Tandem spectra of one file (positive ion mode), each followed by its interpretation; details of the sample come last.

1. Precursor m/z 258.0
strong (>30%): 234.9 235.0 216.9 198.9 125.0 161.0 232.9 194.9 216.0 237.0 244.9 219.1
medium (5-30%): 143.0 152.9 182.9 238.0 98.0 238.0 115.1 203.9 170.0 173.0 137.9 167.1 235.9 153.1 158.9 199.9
Reads as inorganic or metal-containing ion. Eluted at 18.0 min.

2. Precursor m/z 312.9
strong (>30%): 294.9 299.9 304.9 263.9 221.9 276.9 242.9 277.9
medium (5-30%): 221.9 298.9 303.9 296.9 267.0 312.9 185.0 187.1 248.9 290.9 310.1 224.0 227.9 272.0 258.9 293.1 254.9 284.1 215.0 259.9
Reads as inorganic or metal-containing ion. Eluted at 18.1 min.

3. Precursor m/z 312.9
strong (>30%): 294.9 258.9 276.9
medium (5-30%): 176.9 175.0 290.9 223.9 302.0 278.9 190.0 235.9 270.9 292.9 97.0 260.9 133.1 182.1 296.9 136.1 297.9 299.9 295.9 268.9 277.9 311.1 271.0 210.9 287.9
Reads as inorganic or metal-containing ion. Eluted at 18.1 min.

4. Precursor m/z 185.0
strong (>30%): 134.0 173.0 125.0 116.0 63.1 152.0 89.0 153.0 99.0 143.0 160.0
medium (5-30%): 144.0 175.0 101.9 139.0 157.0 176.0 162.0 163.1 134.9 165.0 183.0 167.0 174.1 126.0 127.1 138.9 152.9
Reads as inorganic or metal-containing ion. Eluted at 18.3 min.

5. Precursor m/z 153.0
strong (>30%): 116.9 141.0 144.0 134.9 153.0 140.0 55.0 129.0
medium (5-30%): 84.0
Reads as inorganic or metal-containing ion. Eluted at 18.4 min.

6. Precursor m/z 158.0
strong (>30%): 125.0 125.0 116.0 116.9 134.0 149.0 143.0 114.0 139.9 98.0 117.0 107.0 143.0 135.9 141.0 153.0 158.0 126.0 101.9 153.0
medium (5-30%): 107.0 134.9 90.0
Reads as inorganic or metal-containing ion. Eluted at 18.6 min.

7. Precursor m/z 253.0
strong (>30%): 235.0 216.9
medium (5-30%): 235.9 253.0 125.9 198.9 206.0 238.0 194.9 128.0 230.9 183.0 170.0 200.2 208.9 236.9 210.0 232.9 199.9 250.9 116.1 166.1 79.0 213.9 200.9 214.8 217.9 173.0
Reads as inorganic or metal-containing ion. Eluted at 18.9 min.

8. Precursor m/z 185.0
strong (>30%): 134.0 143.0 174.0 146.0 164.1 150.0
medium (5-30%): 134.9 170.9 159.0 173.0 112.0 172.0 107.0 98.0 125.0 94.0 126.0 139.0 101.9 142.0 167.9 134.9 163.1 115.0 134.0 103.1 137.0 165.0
Reads as inorganic or metal-containing ion. Eluted at 19.3 min.

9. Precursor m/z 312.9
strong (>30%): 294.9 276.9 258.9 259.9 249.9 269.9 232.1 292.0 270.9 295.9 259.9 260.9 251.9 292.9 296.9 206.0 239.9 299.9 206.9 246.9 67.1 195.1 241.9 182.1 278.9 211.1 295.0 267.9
Reads as inorganic or metal-containing ion. Eluted at 19.4 min.

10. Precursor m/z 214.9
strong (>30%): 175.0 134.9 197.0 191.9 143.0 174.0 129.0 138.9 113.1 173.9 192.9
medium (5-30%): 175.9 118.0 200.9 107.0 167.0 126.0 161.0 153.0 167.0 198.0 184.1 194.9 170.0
Reads as inorganic or metal-containing ion. Eluted at 19.6 min.

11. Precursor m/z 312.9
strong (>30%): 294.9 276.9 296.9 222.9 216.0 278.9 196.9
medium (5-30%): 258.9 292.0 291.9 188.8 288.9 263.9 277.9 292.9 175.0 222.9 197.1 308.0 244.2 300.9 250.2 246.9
Reads as inorganic or metal-containing ion. Eluted at 20.0 min.

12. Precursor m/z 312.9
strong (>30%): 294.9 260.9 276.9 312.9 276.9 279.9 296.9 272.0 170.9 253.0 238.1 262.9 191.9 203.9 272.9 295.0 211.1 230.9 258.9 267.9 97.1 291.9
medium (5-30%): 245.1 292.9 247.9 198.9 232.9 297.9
Reads as inorganic or metal-containing ion. Eluted at 20.3 min.

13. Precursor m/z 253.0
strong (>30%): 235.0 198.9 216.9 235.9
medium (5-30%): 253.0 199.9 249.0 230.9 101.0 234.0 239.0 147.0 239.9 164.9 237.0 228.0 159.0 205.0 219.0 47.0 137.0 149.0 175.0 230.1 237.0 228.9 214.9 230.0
Reads as inorganic or metal-containing ion. Eluted at 20.5 min.

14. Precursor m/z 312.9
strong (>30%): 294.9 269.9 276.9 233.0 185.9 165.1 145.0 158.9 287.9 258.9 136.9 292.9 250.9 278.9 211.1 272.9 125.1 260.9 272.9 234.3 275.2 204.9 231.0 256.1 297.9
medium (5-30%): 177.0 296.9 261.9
Reads as inorganic or metal-containing ion. Eluted at 20.5 min.

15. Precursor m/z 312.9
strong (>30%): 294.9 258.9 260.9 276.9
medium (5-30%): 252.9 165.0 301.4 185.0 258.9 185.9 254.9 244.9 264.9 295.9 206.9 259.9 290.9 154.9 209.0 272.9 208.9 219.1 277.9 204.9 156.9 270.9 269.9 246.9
Reads as inorganic or metal-containing ion. Eluted at 20.7 min.

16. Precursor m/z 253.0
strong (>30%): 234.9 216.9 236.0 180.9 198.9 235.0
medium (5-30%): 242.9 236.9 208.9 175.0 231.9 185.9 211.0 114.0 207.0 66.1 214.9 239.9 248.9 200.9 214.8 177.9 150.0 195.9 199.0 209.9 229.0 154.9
Reads as inorganic or metal-containing ion. Eluted at 21.0 min.

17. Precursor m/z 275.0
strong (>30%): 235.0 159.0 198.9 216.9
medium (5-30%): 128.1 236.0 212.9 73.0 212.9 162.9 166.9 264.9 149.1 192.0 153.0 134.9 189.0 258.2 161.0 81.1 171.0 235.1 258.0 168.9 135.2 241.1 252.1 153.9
Reads as inorganic or metal-containing ion. Eluted at 21.6 min.

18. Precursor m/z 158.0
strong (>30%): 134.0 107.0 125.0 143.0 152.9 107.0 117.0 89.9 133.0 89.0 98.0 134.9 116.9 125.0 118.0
Reads as inorganic or metal-containing ion. Eluted at 22.5 min.

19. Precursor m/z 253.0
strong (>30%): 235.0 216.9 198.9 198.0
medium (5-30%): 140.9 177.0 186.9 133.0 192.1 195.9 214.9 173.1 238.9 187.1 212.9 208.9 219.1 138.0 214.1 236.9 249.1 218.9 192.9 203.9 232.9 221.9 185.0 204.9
Reads as inorganic or metal-containing ion. Eluted at 22.7 min.

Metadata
Sample origin: Mus musculus
Instrument: maXis
Material: brain
Project: Autism MIA mouse model 20140808
Accession: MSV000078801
